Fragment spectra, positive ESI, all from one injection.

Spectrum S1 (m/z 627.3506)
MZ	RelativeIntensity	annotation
70.0666	13
86.0973	5	C5H12N+
120.0816	7	C8H10N+
127.0872	7	C6H11N2O+
155.0823	30	C7H11N2O2+
183.1503	8	C10H19N2O+
217.1347	26	C13H17N2O+
218.1382	5
229.1559	89	C11H21N2O3+
230.1144	16	C9H16N3O4+
230.1592	14
244.1306	5	C10H18N3O4+
245.1296	22	C14H17N2O2+
246.1320	4
252.1351	7	C12H18N3O3+
270.1464	5	C12H20N3O4+
286.1772	42	C13H24N3O4+
287.1810	7
302.1716	14
337.2255	8
365.2194	5	C18H29N4O4+
383.2305	100	C18H31N4O5+
384.2331	23
385.2384	4
399.2036	5	C21H27N4O4+
530.2988	13	C27H40N5O6+
531.3005	4
627.3513	21	C32H47N6O7+ (precursor)
Interpretation: [M+H]+ of C32H46N6O7; a weak lead is Isoleucine, L-prolyl-phenylalanyl-prolylglycyl-prolyl-, CCC(C)C(NC(=O)C1CCCN1C(=O)CNC(=O)C1CCCN1C(=O)C(Cc1ccccc1)NC(=O)C1CCCN1)C(=O)O or something close to it. Likely class: Polypeptides. (p = 0.70). RT = 3.1 min.
Candidates for C32H46N6O7 [M+H]+, with the chance of each: Isoleucine, L-prolyl-phenylalanyl-prolylglycyl-prolyl-, CCC(C)C(NC(=O)C1CCCN1C(=O)CNC(=O)C1CCCN1C(=O)C(Cc1ccccc1)NC(=O)C1CCCN1)C(=O)O, p=70%; CC(C)CC(NC(=O)C1CCCN1C(=O)CNC(=O)C1CCCN1C(=O)C(Cc1ccccc1)NC(=O)C1CCCN1)C(=O)O (in silico), p=3%; none of these, p=27%

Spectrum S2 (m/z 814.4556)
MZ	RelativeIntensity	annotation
147.0778	5	C5H11N2O3+
169.1351	5	C9H17N2O+
197.1302	5	C10H17N2O2+
215.1400	5	C10H19N2O3+
226.1196	3
227.1757	4
229.1562	7	C11H21N2O3+
230.1147	3
234.1360	3
244.1305	100	C10H18N3O4+
245.1321	15
255.1719	10	C13H23N2O3+
261.1248	3
310.2157	3
311.1980	7	C16H27N2O4+
339.1949	4
341.1816	3
344.1835	6
352.2247	7	C18H30N3O4+
409.2824	3
428.2136	5
436.2452	6
440.2536	23
441.2549	7
451.2947	6
487.2935	3
535.3156	3
589.2983	5	C27H45N2O12+
Interpretation: Ion C37H64N7O13+, likely [M+H]+ of C37H63N7O13; structure open. (p = 0.77). RT = 3.1 min

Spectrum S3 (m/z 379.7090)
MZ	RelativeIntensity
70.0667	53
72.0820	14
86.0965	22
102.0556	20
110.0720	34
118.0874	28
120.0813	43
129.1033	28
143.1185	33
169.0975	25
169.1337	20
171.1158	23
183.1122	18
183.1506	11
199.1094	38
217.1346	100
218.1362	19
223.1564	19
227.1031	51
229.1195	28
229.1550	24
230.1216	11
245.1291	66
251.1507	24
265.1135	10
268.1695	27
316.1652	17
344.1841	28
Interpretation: Small ions: 129.1033 C6H13N2O+, 120.0813 C8H10N+, 118.0874 C5H12NO2+, 110.0720 C5H8N3+, 102.0556 C4H8NO2+, 86.0965 C5H12N+. RT = 3.2 min

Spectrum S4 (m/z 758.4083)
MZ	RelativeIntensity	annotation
70.0665	5	C4H8N+
171.1133	4
199.1087	8	C9H15N2O3+
215.1403	6	C10H19N2O3+
217.1348	18	C13H17N2O+
218.1378	3
227.1038	24	C10H15N2O4+
228.1066	3
229.1190	5	C10H17N2O4+
229.1559	4	C11H21N2O3+
245.1291	14	C14H17N2O2+
247.1301	5	C10H19N2O5+
268.1668	11	C13H22N3O3+
316.1671	3
326.1724	4	C15H24N3O5+
344.1827	100	C15H26N3O6+
345.1857	18
346.1875	3
387.2401	4
415.2354	4
471.2261	3
491.2508	7
588.3030	32	C24H42N7O10+
589.3050	14
590.3085	3
659.3401	4
756.4037	4
758.4092	9
Interpretation: Ion C37H56N7O10+, likely [M+H]+ of C37H55N7O10; structure open. (p = 0.88). RT = 3.2 min.
Candidates for C37H55N7O10 [M+H]+, with the chance of each: CC(NC(=O)C(N)C(C)C)C(=O)N1CCCC1C(=O)NC(Cc1ccccc1)C(=O)N1CCCC1C(=O)NC(CCC(=O)O)C(=O)NC(C(=O)O)C(C)C (in silico), p=22%; none of these, p=78%

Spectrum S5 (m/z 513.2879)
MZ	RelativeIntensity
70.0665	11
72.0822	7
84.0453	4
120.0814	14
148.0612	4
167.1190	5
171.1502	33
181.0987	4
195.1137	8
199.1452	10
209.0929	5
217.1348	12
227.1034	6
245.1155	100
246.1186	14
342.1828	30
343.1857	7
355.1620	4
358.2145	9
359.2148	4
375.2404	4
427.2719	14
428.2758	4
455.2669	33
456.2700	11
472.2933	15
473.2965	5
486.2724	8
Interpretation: Small ions: 171.1502 C9H19N2O+, 120.0814 C8H10N+. RT = 3.2 min

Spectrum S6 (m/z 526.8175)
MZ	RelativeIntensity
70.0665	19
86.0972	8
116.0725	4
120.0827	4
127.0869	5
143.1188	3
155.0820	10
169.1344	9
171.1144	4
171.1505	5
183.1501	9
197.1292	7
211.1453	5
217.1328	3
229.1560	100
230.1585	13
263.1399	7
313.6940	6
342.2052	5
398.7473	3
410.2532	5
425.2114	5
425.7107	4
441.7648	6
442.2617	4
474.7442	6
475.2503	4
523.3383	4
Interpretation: Small ions: 171.1505 C9H19N2O+, 86.0972 C5H12N+. RT = 3.3 min

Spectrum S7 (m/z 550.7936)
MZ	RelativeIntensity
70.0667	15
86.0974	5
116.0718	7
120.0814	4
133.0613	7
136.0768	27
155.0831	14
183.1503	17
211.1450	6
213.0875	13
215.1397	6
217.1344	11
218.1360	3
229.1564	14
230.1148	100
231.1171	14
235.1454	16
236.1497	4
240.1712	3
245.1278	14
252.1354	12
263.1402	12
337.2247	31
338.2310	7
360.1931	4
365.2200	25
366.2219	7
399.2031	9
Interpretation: Small ions: 136.0768 C8H10NO+, 116.0718 C5H10NO2+. RT = 3.3 min

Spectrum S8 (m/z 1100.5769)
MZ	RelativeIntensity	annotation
217.1347	6	C13H17N2O+
229.1567	5	C11H21N2O3+
230.1142	14	C9H16N3O4+
245.1300	10	C14H17N2O2+
263.1399	7	C14H19N2O3+
337.2246	20
360.1918	9	C15H22N9O2+
365.2194	41
366.2220	7
399.2073	4
428.2149	4
440.2506	9
507.2629	3
527.2836	3
577.2965	5
594.3256	100
595.3254	36
596.3261	8
609.3402	16
610.3453	4
790.4131	5
827.4302	5
838.4458	36
839.4481	19
840.4458	6
871.4717	18
872.4730	9
1100.5786	79	C55H78N11O13+ (precursor)
Interpretation: Tentative composition C55H78N11O13+. (p = 0.79). RT = 3.3 min

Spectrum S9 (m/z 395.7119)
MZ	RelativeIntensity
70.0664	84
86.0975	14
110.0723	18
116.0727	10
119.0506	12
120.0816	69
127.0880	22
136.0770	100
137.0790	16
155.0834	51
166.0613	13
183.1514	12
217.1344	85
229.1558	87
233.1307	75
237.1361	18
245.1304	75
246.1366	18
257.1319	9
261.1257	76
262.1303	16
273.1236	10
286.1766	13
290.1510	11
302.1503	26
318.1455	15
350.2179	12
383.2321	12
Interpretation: Small ions: 136.0770 C8H10NO+, 127.0880 C6H11N2O+, 120.0816 C8H10N+, 86.0975 C5H12N+. RT = 3.3 min

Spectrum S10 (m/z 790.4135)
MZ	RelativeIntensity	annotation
70.0666	5
120.0814	10	C8H10N+
136.0765	8	C8H10NO+
155.0823	12	C7H11N2O2+
217.1345	7	C13H17N2O+
229.1559	58	C11H21N2O3+
230.1587	7
233.1297	17	C13H17N2O2+
245.1295	8	C14H17N2O2+
252.1352	3
261.1245	24	C14H17N2O3+
270.1462	3
286.1774	28	C13H24N3O4+
287.1809	5
337.2236	5	C16H33O7+
365.2194	3
383.2300	100
384.2334	22
385.2361	3
390.1821	5
399.2034	4
408.1932	10	C23H26N3O4+
505.2455	6
530.2988	15
531.3027	5
562.2665	5	C25H36N7O8+
627.3507	7	C39H43N6O2+
790.4142	71	C41H56N7O9+ (precursor)
Interpretation: [M+H]+ of C41H55N7O9; probably CCC(C)C(NC(=O)C1CCCN1C(=O)CNC(=O)C1CCCN1C(=O)C(Cc1ccccc1)NC(=O)C1CCCN1C(=O)C(N)Cc1ccc(O)cc1)C(=O)O or a near isomer. (p = 0.73). RT = 3.3 min.
Candidates for C41H55N7O9 [M+H]+, with the chance of each: CCC(C)C(NC(=O)C1CCCN1C(=O)CNC(=O)C1CCCN1C(=O)C(Cc1ccccc1)NC(=O)C1CCCN1C(=O)C(N)Cc1ccc(O)cc1)C(=O)O, p=73%; none of these, p=27%

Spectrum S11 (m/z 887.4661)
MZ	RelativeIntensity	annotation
120.0812	5	C8H10N+
155.0823	5	C7H11N2O2+
183.1501	6	C10H19N2O+
211.1450	6	C11H19N2O2+
217.1340	5	C13H17N2O+
229.1559	14	C11H21N2O3+
233.1290	7	C13H17N2O2+
244.1313	4
245.1286	8	C12H15N5O+•
252.1360	6	C12H18N3O3+
261.1255	8	C14H17N2O3+
326.2085	5	C16H28N3O4+
337.2239	30	C16H33O7+
338.2273	6
365.2186	45	C17H33O8+
366.2224	10
383.2302	30
384.2358	5
428.2167	5
480.2826	55
481.2849	12
562.2682	5
627.3513	21
628.3525	7
744.4055	5
772.4045	13	C41H54N7O8+
773.4050	7
887.4667	100	C46H63N8O10+ (precursor)
Interpretation: Ion C46H63N8O10+, likely [M+H]+ of C46H62N8O10; structure open. (p = 0.76). RT = 3.3 min.
Candidates for C46H62N8O10 [M+H]+, with the chance of each: CCC(C)C(NC(=O)C1CCCN1C(=O)CNC(=O)C1CCCN1C(=O)C(Cc1ccccc1)NC(=O)C1CCCN1C(=O)C(N)Cc1ccc(O)cc1)C(=O)N1CCCC1C(=O)O, p=30%; CC(C)CC(NC(=O)C1CCCN1C(=O)CNC(=O)C1CCCN1C(=O)C(Cc1ccccc1)NC(=O)C1CCCN1C(=O)C(N)Cc1ccc(O)cc1)C(=O)N1CCCC1C(=O)O (in silico), p=3%; none of these, p=67%

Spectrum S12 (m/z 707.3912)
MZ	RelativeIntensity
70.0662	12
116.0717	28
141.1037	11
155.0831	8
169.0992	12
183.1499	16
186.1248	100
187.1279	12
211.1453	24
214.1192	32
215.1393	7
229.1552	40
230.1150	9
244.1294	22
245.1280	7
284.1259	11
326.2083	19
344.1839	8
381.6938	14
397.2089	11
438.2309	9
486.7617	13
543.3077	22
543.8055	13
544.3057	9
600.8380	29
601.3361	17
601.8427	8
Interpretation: Small ions: 141.1037 C7H13N2O+, 116.0717 C5H10NO2+, 70.0662 C4H8N+. RT = 3.3 min

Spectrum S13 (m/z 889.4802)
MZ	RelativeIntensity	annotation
155.0824	3
217.1343	9	C13H17N2O+
229.1556	23	C11H21N2O3+
230.1590	3
235.1449	4
245.1298	10	C14H17N2O2+
263.1405	9	C14H19N2O3+
286.1775	11	C13H24N3O4+
337.2246	4
360.1930	8	C19H26N3O4+
365.2195	5
383.2303	100
384.2334	20
385.2356	3
399.2043	6
479.2664	2
480.2816	5
507.2621	3
530.2991	5
627.3511	40
628.3539	15
629.3555	4
661.3352	3
790.4148	4
887.4670	9
889.4815	26	C46H65N8O10+ (precursor)
Interpretation: [M+H]+ of C46H64N8O10; a weak lead is CCC(C)C(NC(=O)C1CCCN1C(=O)CNC(=O)C1CCCN1C(=O)C(Cc1ccccc1)NC(=O)C1CCCN1C(=O)C(Cc1ccc(O)cc1)NC(=O)C(N)C(C)C)C(=O)O or something close to it. (p = 0.51). RT = 3.4 min.
Candidates for C46H64N8O10 [M+H]+, with the chance of each: CCC(C)C(NC(=O)C1CCCN1C(=O)CNC(=O)C1CCCN1C(=O)C(Cc1ccccc1)NC(=O)C1CCCN1C(=O)C(Cc1ccc(O)cc1)NC(=O)C(N)C(C)C)C(=O)O, p=38%; none of these, p=62%

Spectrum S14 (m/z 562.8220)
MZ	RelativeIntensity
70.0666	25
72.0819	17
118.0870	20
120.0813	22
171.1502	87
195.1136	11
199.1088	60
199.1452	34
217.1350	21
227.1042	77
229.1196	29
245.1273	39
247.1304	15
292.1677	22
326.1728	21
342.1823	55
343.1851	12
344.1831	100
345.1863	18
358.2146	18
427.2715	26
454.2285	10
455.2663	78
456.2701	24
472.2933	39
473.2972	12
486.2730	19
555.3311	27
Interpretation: Small ions: 171.1502 C9H19N2O+, 120.0813 C8H10N+, 118.0870 C5H12NO2+, 72.0819 C4H10N+. RT = 3.4 min

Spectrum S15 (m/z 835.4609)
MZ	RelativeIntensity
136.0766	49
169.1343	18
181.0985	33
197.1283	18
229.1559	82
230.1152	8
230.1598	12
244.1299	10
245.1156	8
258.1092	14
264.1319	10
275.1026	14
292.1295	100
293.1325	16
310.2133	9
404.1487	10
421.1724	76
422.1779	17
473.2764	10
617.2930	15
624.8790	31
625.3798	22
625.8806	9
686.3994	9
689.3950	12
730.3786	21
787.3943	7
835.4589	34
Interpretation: Small ions: 136.0766 C8H10NO+. RT = 3.4 min

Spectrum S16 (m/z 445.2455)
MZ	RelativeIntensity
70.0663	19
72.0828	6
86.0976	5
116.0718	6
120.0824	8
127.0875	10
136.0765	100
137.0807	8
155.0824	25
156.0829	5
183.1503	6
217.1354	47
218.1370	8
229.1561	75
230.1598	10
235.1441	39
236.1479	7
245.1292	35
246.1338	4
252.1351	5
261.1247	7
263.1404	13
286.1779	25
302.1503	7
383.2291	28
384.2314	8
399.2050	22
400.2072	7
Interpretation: Mass differences fit C2H6O to 399.2050. Small ions: 155.0824 C7H11N2O2+, 136.0765 C8H10NO+, 127.0875 C6H11N2O+, 116.0718 C5H10NO2+, 86.0976 C5H12N+, 70.0663 C4H8N+. RT = 3.4 min

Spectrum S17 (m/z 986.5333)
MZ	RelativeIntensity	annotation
183.1504	5	C10H19N2O+
211.1451	7	C11H19N2O2+
217.1331	9
229.1566	8	C11H21N2O3+
244.1292	5
245.1293	11	C14H17N2O2+
252.1337	5
263.1408	8	C14H19N2O3+
326.2076	5	C12H24N9O2+
337.2245	24
338.2285	5
341.1846	5
360.1936	10	C19H26N3O4+
365.2193	50
366.2232	9
383.2299	10
399.2030	7	C20H31O8+
480.2823	100
481.2853	28
482.2829	4
609.3397	12
610.3435	5
627.3550	10
724.4030	34
725.4048	17
871.4735	9	C46H63N8O9+
872.4728	5
986.5337	49	C51H72N9O11+ (precursor)
Interpretation: [M+H]+ of C51H71N9O11; a weak lead is CCC(C)C(NC(=O)C1CCCN1C(=O)CNC(=O)C1CCCN1C(=O)C(Cc1ccccc1)NC(=O)C1CCCN1C(=O)C(Cc1ccc(O)cc1)NC(=O)C(N)C(C)C)C(=O)N1CCCC1C(=O)O or something close to it. Likely class: Carboxylic acids and derivatives. (p = 0.53). RT = 3.4 min.
Candidates for C51H71N9O11 [M+H]+, with the chance of each: CCC(C)C(NC(=O)C1CCCN1C(=O)CNC(=O)C1CCCN1C(=O)C(Cc1ccccc1)NC(=O)C1CCCN1C(=O)C(Cc1ccc(O)cc1)NC(=O)C(N)C(C)C)C(=O)N1CCCC1C(=O)O, p=53%; CC(C)CC(NC(=O)C1CCCN1C(=O)CNC(=O)C1CCCN1C(=O)C(Cc1ccccc1)NC(=O)C1CCCN1C(=O)C(Cc1ccc(O)cc1)NC(=O)C(N)C(C)C)C(=O)N1CCCC1C(=O)O (in silico), p=3%; none of these, p=44%

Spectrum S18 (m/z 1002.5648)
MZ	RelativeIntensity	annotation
136.0762	4	C8H10NO+
213.1603	8	C11H21N2O2+
217.1345	7	C13H17N2O+
229.1559	22	C11H21N2O3+
230.1586	3
245.1296	8	C14H17N2O2+
261.1245	4
286.1773	10	C13H24N3O4+
376.2232	8	C16H26N9O2+
380.1992	3
383.2298	100
384.2331	19
385.2359	3
388.1873	4
399.2039	7
408.1922	6	C19H22N9O2+
473.2764	6
530.2969	6
592.3506	5
620.3450	8
621.3467	3
627.3507	47
628.3544	16
629.3558	4
774.4186	4
790.4141	17	C36H56N9O11+
791.4166	7
1002.5652	28	C52H76N9O11+ (precursor)
Interpretation: Ion C52H76N9O11+, likely [M+H]+ of C52H75N9O11; structure open. (p = 0.88). RT = 3.5 min

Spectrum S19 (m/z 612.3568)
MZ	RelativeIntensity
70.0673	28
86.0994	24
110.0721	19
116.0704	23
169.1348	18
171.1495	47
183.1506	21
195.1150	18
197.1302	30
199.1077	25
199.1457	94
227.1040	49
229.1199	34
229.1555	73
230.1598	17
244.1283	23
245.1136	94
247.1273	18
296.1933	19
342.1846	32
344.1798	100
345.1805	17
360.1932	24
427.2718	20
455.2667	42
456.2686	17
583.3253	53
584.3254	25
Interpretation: Mass differences fit C2H4 to 584.3254. Small ions: 169.1348 C9H17N2O+, 110.0721 C5H8N3+. RT = 3.5 min

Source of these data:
Species: Akkermansia muciniphila
Acquired on: impact HD
Treatment: reference chemical compound mix
Time: 48 h
Setting: anaerobic
Extract: methanol-water (1:1)
Medium: diluted BHI
Strain: ATCC BAA-835
Material: bacterial culture
Data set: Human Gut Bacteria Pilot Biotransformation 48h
